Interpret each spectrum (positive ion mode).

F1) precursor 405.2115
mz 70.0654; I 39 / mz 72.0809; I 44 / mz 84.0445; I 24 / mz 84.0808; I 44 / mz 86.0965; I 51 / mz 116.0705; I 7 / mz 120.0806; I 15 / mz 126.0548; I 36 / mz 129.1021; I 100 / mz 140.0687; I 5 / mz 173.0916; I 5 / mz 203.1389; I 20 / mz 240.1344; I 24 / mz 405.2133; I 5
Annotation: [M+H-H2O]+ of C20H30N4O6; a weak lead is Glu-Lys-Phe, NCCCCC(NC(=O)C(N)CCC(=O)O)C(=O)NC(Cc1ccccc1)C(=O)O or something close to it. Eluted at 2.0 min.
Peaks:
  405.2133: C20H29N4O5+ (precursor)
  240.1344: C11H18N3O3+
  203.1389: C9H19N2O3+
  173.0916: C7H13N2O3+
  129.1021: C6H13N2O+
  126.0548: C6H8NO2+
  120.0806: C8H10N+
  116.0705: C5H10NO2+
  86.0965: C5H12N+
  84.0808: C5H10N+
  84.0445: C4H6NO+
  72.0809: C4H10N+
  70.0654: C4H8N+
Structure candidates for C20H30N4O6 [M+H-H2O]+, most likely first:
  0.18 Glu-Lys-Phe, NCCCCC(NC(=O)C(N)CCC(=O)O)C(=O)NC(Cc1ccccc1)C(=O)O
  0.82 other

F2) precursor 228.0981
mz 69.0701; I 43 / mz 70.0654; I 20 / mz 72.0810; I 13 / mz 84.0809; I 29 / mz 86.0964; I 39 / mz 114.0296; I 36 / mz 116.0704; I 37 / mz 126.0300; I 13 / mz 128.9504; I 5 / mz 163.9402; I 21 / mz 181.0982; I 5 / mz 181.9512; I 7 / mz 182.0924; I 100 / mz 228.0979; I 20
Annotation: Tentative formulas, best first: C9H14N3O4+ (75% of fragment height). Top candidate: [M+H]+ of C9H13N3O4. If C9H14N3O4+: assigned ions: 182.0924 C8H12N3O2+, 126.0300 C4H4N3O2+, 116.0704 C5H10NO2+, 114.0296 C3H4N3O2+, 86.0964 C5H12N+, 84.0809 C5H10N+, 72.0810 C4H10N+, 70.0654 C4H8N+, 69.0701 C5H9+. Losses from the precursor: CH2O2 to 182.0924. Eluted at 2.0 min.

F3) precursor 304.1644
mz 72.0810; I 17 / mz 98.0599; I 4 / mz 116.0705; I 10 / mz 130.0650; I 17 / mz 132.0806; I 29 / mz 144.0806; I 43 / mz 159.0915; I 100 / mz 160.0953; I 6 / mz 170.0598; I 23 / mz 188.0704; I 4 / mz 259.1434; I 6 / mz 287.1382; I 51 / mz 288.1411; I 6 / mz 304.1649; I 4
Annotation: [M+H]+ of C16H21N3O3; a weak lead is tryptophylvaline, CC(C)C(NC(=O)C(N)Cc1c[nH]c2ccccc12)C(=O)O or something close to it. Likely class: Carboxylic acids and derivatives. Eluted at 2.2 min.
Peaks:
  304.1649: C16H22N3O3+ (precursor)
  287.1382: C16H19N2O3+ loss of NH3
  259.1434: C15H19N2O2+ loss of CH3NO
  188.0704: C11H10NO2+
  170.0598: C11H8NO+
  159.0915: C10H11N2+
  144.0806: C10H10N+
  132.0806: C9H10N+
  130.0650: C9H8N+
  116.0705: C5H10NO2+
  98.0599: C5H8NO+
  72.0810: C4H10N+
Structure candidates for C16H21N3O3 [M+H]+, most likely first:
  0.70 tryptophylvaline, CC(C)C(NC(=O)C(N)Cc1c[nH]c2ccccc12)C(=O)O
  0.30 other

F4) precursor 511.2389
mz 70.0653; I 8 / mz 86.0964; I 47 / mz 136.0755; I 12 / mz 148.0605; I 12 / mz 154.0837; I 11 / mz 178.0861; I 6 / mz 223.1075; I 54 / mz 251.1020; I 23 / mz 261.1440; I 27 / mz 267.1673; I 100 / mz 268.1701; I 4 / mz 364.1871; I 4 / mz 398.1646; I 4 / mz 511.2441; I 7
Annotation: Ion formula probably C23H35N4O9+. Eluted at 2.2 min.
Peaks:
  511.2441: C23H35N4O9+ (precursor)
  261.1440: C11H21N2O5+
  251.1020: C12H15N2O4+
  223.1075: C11H15N2O3+
  178.0861: C10H12NO2+
  148.0605: C5H10NO4+
  136.0755: C8H10NO+
  86.0964: C5H12N+
  70.0653: C4H8N+

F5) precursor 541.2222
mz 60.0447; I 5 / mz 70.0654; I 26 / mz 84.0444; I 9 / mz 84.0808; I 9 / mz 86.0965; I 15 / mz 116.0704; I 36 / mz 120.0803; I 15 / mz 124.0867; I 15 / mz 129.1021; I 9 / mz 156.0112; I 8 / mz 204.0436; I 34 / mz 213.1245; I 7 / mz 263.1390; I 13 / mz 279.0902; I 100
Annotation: Fragments with one fitting formula: 129.1021 C6H13N2O+, 124.0867 C6H10N3+, 120.0803 C8H10N+, 116.0704 C5H10NO2+, 86.0965 C5H12N+, 84.0808 C5H10N+, 84.0444 C4H6NO+, 70.0654 C4H8N+. Commonly read as 70.0654 (proline immonium), though other structures fit. Eluted at 2.3 min.

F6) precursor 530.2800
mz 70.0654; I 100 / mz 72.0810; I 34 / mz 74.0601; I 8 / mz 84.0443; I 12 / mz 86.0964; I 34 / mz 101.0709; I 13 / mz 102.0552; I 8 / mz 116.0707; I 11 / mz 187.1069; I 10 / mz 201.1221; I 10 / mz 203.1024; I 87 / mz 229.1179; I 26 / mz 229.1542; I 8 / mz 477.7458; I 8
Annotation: Fragments with one fitting formula: 116.0707 C5H10NO2+, 102.0552 C4H8NO2+, 101.0709 C4H9N2O+, 86.0964 C5H12N+, 84.0443 C4H6NO+, 74.0601 C3H8NO+, 72.0810 C4H10N+, 70.0654 C4H8N+. Commonly read as 86.0964 (leucine or isoleucine immonium), 70.0654 (proline immonium), though other structures fit. Eluted at 2.1 min.

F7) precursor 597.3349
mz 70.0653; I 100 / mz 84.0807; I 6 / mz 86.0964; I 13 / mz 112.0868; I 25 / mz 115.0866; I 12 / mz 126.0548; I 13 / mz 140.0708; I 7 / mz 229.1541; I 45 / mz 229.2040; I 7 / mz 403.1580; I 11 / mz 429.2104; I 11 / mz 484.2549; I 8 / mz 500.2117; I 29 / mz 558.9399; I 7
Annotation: Fragments with one fitting formula: 140.0708 C7H10NO2+, 126.0548 C6H8NO2+, 115.0866 C5H11N2O+, 112.0868 C5H10N3+, 86.0964 C5H12N+, 84.0807 C5H10N+, 70.0653 C4H8N+. Commonly read as 70.0653 (proline immonium), though other structures fit. Eluted at 2.1 min.

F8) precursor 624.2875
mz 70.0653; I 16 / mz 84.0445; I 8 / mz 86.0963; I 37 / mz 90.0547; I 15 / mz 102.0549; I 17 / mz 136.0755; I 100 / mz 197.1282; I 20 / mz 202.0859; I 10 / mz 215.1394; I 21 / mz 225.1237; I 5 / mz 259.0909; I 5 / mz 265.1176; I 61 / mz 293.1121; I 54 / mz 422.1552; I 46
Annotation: Ion formula probably C28H42N5O11+. Eluted at 2.3 min.
Peaks:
  422.1552: C19H24N3O8+
  293.1121: C14H17N2O5+
  265.1176: C13H17N2O4+
  225.1237: C11H17N2O3+
  215.1394: C10H19N2O3+
  202.0859: C12H12NO2+
  197.1282: C10H17N2O2+
  136.0755: C8H10NO+
  102.0549: C4H8NO2+
  90.0547: C3H8NO2+
  86.0963: C5H12N+
  84.0445: C4H6NO+
  70.0653: C4H8N+

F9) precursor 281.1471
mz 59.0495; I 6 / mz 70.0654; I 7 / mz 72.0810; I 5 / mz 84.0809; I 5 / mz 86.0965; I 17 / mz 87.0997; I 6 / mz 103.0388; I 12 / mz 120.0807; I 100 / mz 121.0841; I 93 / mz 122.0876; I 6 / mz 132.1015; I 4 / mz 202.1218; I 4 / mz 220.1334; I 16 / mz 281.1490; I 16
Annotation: Fragments with one fitting formula: 103.0388 C4H7O3+, 86.0965 C5H12N+, 70.0654 C4H8N+, 59.0495 C3H7O+. Commonly read as 86.0965 (leucine or isoleucine immonium), though other structures fit. Eluted at 2.4 min.

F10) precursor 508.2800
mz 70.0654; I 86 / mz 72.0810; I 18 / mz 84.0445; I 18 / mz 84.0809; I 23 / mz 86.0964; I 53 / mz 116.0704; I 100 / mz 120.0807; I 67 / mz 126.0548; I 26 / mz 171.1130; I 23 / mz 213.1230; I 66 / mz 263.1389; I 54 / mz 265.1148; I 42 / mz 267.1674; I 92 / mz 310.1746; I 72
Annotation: Fragments with one fitting formula: 171.1130 C8H15N2O2+, 126.0548 C6H8NO2+, 120.0807 C8H10N+, 116.0704 C5H10NO2+, 86.0964 C5H12N+, 84.0809 C5H10N+, 84.0445 C4H6NO+, 72.0810 C4H10N+, 70.0654 C4H8N+. Commonly read as 120.0807 (phenylalanine immonium), 86.0964 (leucine or isoleucine immonium), 84.0809 (lysine or pipecolate immonium), though other structures fit. Eluted at 2.2 min.

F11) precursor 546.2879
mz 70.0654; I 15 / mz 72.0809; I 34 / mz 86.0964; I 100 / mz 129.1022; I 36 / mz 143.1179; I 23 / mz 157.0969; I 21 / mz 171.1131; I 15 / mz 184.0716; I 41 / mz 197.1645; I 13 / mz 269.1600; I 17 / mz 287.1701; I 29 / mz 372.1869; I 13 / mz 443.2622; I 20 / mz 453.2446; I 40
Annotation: Fragments with one fitting formula: 171.1131 C8H15N2O2+, 157.0969 C7H13N2O2+, 143.1179 C7H15N2O+, 129.1022 C6H13N2O+, 86.0964 C5H12N+, 72.0809 C4H10N+, 70.0654 C4H8N+. Commonly read as 70.0654 (proline immonium), though other structures fit. Eluted at 2.1 min.

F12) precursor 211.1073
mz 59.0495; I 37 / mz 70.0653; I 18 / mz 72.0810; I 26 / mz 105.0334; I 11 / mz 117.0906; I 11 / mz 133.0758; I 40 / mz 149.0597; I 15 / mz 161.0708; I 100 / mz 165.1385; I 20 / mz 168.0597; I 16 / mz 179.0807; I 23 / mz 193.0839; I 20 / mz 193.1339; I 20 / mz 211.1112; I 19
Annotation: Ion C10H15N2O3+, likely [M+H]+ of C10H14N2O3; structure open. Eluted at 1.9 min.
Peaks:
  179.0807: C9H11N2O2+ loss of CH4O
  161.0708: C9H9N2O+ loss of CH6O2
  149.0597: C9H9O2+ loss of CH6N2O
  133.0758: C8H9N2+ loss of C2H6O3
  117.0906: C6H13O2+ loss of C4H2N2O
  105.0334: C7H5O+
  72.0810: C4H10N+
  70.0653: C4H8N+
  59.0495: C3H7O+

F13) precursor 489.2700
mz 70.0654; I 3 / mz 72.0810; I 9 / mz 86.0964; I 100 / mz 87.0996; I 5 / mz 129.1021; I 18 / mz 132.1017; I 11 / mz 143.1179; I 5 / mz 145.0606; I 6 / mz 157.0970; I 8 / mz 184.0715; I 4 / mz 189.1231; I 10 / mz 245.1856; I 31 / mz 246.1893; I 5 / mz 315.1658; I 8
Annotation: Ion formula probably C25H37N4O6+. The call may need more than this one scan. Eluted at 2.2 min.
Peaks:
  315.1658: C13H23N4O5+
  245.1856: C12H25N2O3+
  189.1231: C8H17N2O3+
  184.0715: C7H10N3O3+
  157.0970: C7H13N2O2+
  145.0606: C5H9N2O3+
  143.1179: C7H15N2O+
  132.1017: C6H14NO2+
  129.1021: C6H13N2O+
  86.0964: C5H12N+
  72.0810: C4H10N+

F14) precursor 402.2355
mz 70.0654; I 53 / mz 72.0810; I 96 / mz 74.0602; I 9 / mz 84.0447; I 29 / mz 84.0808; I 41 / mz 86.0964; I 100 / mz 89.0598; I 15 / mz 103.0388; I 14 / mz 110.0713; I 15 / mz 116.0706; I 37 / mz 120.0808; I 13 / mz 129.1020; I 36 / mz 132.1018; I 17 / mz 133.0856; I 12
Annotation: Fragments with one fitting formula: 133.0856 C6H13O3+, 132.1018 C6H14NO2+, 129.1020 C6H13N2O+, 120.0808 C8H10N+, 116.0706 C5H10NO2+, 110.0713 C5H8N3+, 103.0388 C4H7O3+, 89.0598 C4H9O2+, 86.0964 C5H12N+, 84.0808 C5H10N+, 84.0447 C4H6NO+, 74.0602 C3H8NO+, 72.0810 C4H10N+, 70.0654 C4H8N+. Commonly read as 86.0964 (leucine or isoleucine immonium), 84.0808 (lysine or pipecolate immonium), 84.0447 (glutamate or glutamine fragment), though other structures fit. Eluted at 2.4 min.

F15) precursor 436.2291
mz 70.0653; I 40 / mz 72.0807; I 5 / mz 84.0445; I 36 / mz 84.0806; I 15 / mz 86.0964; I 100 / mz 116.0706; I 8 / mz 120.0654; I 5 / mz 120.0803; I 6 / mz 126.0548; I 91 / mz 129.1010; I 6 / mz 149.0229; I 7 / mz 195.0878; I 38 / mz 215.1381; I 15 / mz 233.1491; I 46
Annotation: Ion formula probably C18H34N3O9+. Eluted at 1.9 min.
Peaks:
  233.1491: C10H21N2O4+
  215.1381: C10H19N2O3+
  149.0229: C8H5O3+
  126.0548: C6H8NO2+
  120.0803: C8H10N+
  120.0654: C4H10NO3+
  116.0706: C5H10NO2+
  86.0964: C5H12N+
  84.0806: C5H10N+
  84.0445: C4H6NO+
  72.0807: C4H10N+
  70.0653: C4H8N+

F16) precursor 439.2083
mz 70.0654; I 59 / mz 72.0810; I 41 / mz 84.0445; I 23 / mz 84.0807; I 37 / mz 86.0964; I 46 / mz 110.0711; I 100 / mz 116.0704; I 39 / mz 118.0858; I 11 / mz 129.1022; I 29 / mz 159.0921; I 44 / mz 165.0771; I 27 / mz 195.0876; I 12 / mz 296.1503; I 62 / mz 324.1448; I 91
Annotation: Likely NC(Cc1cnc[nH]1)C(=O)NC(Cc1c[nH]c2ccccc12)C(=O)N1CCCC1C(=O)O or a close isomer (C22H26N6O4, [M+H]+). Likely class: Carboxylic acids and derivatives. Eluted at 2.1 min.
Peaks:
  324.1448: C17H18N5O2+
  296.1503: C16H18N5O+
  195.0876: C8H11N4O2+
  165.0771: C7H9N4O+
  159.0921: C10H11N2+
  129.1022: C6H13N2O+
  118.0858: C5H12NO2+
  116.0704: C5H10NO2+
  110.0711: C5H8N3+
  86.0964: C5H12N+
  84.0807: C5H10N+
  84.0445: C4H6NO+
  72.0810: C4H10N+
  70.0654: C4H8N+
Structure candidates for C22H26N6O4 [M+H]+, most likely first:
  0.75 NC(Cc1cnc[nH]1)C(=O)NC(Cc1c[nH]c2ccccc12)C(=O)N1CCCC1C(=O)O
  0.05 NC(Cc1c[nH]c2ccccc12)C(=O)NC(Cc1cnc[nH]1)C(=O)N1CCCC1C(=O)O
  0.20 other

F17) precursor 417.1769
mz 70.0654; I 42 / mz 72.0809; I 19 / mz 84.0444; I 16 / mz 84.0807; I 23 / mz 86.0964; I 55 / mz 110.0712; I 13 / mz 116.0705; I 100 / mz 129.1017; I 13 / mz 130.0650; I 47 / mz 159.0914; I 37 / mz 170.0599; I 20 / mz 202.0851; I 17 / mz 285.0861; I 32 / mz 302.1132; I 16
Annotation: Ion formula probably C20H25N4O6+. Eluted at 2.3 min.
Peaks:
  302.1132: C15H16N3O4+
  285.0861: C15H13N2O4+
  202.0851: C10H10N4O+•
  170.0599: C11H8NO+
  159.0914: C10H11N2+
  130.0650: C9H8N+
  129.1017: C6H13N2O+
  116.0705: C5H10NO2+
  110.0712: C5H8N3+
  86.0964: C5H12N+
  84.0807: C5H10N+
  84.0444: C4H6NO+
  72.0809: C4H10N+
  70.0654: C4H8N+
Structure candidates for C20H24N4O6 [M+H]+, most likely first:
  0.39 NC(Cc1c[nH]c2ccccc12)C(=O)NC(CC(=O)O)C(=O)N1CCCC1C(=O)O
  0.09 NC(CC(=O)O)C(=O)NC(Cc1c[nH]c2ccccc12)C(=O)N1CCCC1C(=O)O
  0.52 other

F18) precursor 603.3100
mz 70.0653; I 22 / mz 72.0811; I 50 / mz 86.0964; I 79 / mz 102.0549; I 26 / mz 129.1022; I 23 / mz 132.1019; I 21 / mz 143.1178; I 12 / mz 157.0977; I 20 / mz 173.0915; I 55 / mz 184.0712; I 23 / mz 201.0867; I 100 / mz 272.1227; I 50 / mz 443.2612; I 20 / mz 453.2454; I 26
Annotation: Fragments with one fitting formula: 173.0915 C7H13N2O3+, 143.1178 C7H15N2O+, 132.1019 C6H14NO2+, 129.1022 C6H13N2O+, 102.0549 C4H8NO2+, 86.0964 C5H12N+, 72.0811 C4H10N+, 70.0653 C4H8N+. Commonly read as 70.0653 (proline immonium), though other structures fit. Eluted at 2.0 min.

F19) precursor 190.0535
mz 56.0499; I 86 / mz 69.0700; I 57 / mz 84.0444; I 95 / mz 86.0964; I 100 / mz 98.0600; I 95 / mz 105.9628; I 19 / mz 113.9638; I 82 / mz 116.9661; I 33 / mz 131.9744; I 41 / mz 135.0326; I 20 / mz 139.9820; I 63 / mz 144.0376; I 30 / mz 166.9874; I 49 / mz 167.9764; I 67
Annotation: Tentative formulas, best first: C7H12NO3S+ (47% of fragment height). Fragments with one fitting formula: 98.0600 C5H8NO+, 86.0964 C5H12N+, 84.0444 C4H6NO+, 69.0700 C5H9+, 56.0499 C3H6N+. Commonly read as 86.0964 (leucine or isoleucine immonium), 84.0444 (glutamate or glutamine fragment), though other structures fit. Eluted at 2.1 min.

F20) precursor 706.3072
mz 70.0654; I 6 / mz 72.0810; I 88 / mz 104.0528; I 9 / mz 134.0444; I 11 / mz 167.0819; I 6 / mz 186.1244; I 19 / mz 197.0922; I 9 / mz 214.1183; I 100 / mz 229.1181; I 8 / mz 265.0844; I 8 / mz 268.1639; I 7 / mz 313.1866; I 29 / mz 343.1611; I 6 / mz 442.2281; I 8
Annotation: Fragments with one fitting formula: 167.0819 C8H11N2O2+, 72.0810 C4H10N+, 70.0654 C4H8N+. Eluted at 2.4 min.

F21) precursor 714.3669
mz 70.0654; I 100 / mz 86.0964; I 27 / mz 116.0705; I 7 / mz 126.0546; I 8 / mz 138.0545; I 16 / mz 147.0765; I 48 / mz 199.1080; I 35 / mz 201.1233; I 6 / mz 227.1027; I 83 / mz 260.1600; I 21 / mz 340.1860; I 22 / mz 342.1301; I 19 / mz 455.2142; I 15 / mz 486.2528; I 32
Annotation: Fragments with one fitting formula: 147.0765 C5H11N2O3+, 126.0546 C6H8NO2+, 116.0705 C5H10NO2+, 86.0964 C5H12N+, 70.0654 C4H8N+. Commonly read as 86.0964 (leucine or isoleucine immonium), 70.0654 (proline immonium), though other structures fit. Eluted at 2.4 min.

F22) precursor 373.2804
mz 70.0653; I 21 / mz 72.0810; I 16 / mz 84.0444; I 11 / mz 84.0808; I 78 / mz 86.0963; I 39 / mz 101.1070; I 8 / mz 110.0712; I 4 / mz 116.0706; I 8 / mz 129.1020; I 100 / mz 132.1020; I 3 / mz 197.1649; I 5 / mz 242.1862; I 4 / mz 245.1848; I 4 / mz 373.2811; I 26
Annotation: [M+H]+ of C18H36N4O4; a weak lead is Lys-Ile-Leu, CCC(C)C(NC(=O)C(N)CCCCN)C(=O)NC(CC(C)C)C(=O)O or something close to it. Likely class: Polypeptides. Eluted at 2.0 min.
Peaks:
  373.2811: C18H37N4O4+ (precursor)
  197.1649: C11H21N2O+
  129.1020: C6H13N2O+
  116.0706: C5H10NO2+
  101.1070: C5H13N2+
  86.0963: C5H12N+
  84.0808: C5H10N+
  84.0444: C4H6NO+
  72.0810: C4H10N+
  70.0653: C4H8N+

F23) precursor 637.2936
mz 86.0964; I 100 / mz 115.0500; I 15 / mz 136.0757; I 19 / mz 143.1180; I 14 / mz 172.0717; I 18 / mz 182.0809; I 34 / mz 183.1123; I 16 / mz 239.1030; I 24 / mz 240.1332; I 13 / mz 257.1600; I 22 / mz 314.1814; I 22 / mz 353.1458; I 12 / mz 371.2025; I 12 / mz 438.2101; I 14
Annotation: Fragments with one fitting formula: 172.0717 C6H10N3O3+, 143.1180 C7H15N2O+, 136.0757 C8H10NO+, 115.0500 C4H7N2O2+, 86.0964 C5H12N+. Commonly read as 136.0757 (tyrosine immonium), though other structures fit. Eluted at 2.4 min.

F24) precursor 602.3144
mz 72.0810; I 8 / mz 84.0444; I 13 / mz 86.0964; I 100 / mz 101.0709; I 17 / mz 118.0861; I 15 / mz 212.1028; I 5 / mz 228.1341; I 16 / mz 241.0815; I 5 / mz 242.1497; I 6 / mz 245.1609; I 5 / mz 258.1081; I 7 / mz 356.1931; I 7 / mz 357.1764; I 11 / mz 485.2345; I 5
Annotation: Fragments with one fitting formula: 118.0861 C5H12NO2+, 101.0709 C4H9N2O+, 86.0964 C5H12N+, 84.0444 C4H6NO+, 72.0810 C4H10N+. Commonly read as 86.0964 (leucine or isoleucine immonium), though other structures fit. Eluted at 2.2 min.

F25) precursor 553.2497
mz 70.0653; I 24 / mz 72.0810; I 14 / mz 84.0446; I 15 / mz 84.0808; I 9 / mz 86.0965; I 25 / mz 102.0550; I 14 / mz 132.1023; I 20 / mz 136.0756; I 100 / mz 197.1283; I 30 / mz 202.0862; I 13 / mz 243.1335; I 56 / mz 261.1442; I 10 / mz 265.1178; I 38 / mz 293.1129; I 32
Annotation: [M+H]+ of C25H36N4O10; a weak lead is CCC(C)C(NC(=O)C(CCC(=O)O)NC(=O)C(CCC(=O)O)NC(=O)C(N)Cc1ccc(O)cc1)C(=O)O or something close to it. Eluted at 2.4 min.
Peaks:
  293.1129: C14H17N2O5+
  265.1178: C13H17N2O4+
  261.1442: C11H21N2O5+
  243.1335: C11H19N2O4+
  202.0862: C12H12NO2+
  197.1283: C10H17N2O2+
  136.0756: C8H10NO+
  132.1023: C6H14NO2+
  102.0550: C4H8NO2+
  86.0965: C5H12N+
  84.0808: C5H10N+
  84.0446: C4H6NO+
  72.0810: C4H10N+
  70.0653: C4H8N+
Structure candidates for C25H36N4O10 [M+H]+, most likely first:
  0.17 CCC(C)C(NC(=O)C(CCC(=O)O)NC(=O)C(CCC(=O)O)NC(=O)C(N)Cc1ccc(O)cc1)C(=O)O
  0.05 CC(C)CC(NC(=O)C(CCC(=O)O)NC(=O)C(CCC(=O)O)NC(=O)C(N)Cc1ccc(O)cc1)C(=O)O (in silico)
  0.78 other

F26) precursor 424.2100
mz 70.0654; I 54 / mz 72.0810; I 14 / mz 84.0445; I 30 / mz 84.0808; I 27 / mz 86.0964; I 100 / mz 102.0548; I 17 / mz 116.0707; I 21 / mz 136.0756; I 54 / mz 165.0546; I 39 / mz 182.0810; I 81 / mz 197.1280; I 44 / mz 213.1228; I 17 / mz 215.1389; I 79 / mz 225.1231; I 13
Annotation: Tentative formulas, best first: C17H34N3O7S+ (97% of fragment height). Fragments with one fitting formula: 136.0756 C8H10NO+, 116.0707 C5H10NO2+, 102.0548 C4H8NO2+, 86.0964 C5H12N+, 84.0808 C5H10N+, 84.0445 C4H6NO+, 72.0810 C4H10N+, 70.0654 C4H8N+. Commonly read as 136.0756 (tyrosine immonium), 86.0964 (leucine or isoleucine immonium), 84.0808 (lysine or pipecolate immonium), though other structures fit. Eluted at 2.2 min.

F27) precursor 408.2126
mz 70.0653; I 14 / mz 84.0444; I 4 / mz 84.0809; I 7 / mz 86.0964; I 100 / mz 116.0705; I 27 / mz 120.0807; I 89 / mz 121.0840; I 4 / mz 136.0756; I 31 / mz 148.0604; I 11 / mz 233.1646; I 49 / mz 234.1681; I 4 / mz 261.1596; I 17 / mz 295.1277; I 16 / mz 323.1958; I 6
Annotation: Ion C20H30N3O6+, likely [M+H]+ of C20H29N3O6; structure open. Likely class: Polypeptides. Eluted at 2.1 min.
Peaks:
  323.1958: C17H27N2O4+ loss of C3H3NO2
  295.1277: C14H19N2O5+
  261.1596: C15H21N2O2+
  233.1646: C14H21N2O+
  148.0604: C5H10NO4+
  136.0756: C8H10NO+
  120.0807: C8H10N+
  116.0705: C5H10NO2+
  86.0964: C5H12N+
  84.0809: C5H10N+
  84.0444: C4H6NO+
  70.0653: C4H8N+
Structure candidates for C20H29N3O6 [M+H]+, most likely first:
  0.28 Leu-Phe-Glu, CC(C)CC(N)C(=O)NC(Cc1ccccc1)C(=O)NC(CCC(=O)O)C(=O)O
  0.17 Ile-Phe-Glu, CCC(C)C(N)C(=O)NC(Cc1ccccc1)C(=O)NC(CCC(=O)O)C(=O)O
  0.55 other

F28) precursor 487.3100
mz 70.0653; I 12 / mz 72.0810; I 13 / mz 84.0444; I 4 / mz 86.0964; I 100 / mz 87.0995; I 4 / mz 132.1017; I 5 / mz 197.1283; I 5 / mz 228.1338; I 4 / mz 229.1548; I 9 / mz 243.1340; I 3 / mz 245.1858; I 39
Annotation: Fragments with one fitting formula: 86.0964 C5H12N+, 72.0810 C4H10N+, 70.0653 C4H8N+. Commonly read as 86.0964 (leucine or isoleucine immonium), though other structures fit. Eluted at 1.9 min.

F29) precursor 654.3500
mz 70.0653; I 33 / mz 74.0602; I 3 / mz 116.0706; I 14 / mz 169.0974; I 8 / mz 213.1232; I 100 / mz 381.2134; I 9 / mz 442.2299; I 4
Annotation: Fragments with one fitting formula: 169.0974 C8H13N2O2+, 116.0706 C5H10NO2+, 70.0653 C4H8N+. Commonly read as 70.0653 (proline immonium), though other structures fit. Eluted at 2.0 min.

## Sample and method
Sample origin: Homo sapiens
Mass spectrometer: Q Exactive
Preparation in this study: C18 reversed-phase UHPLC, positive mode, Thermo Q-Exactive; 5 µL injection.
Run details: time: waking; method: C18 reversed-phase, positive mode, Q Exactive
Data set: SEED - - part 1 Jan 2018
Keywords: SEED, Human
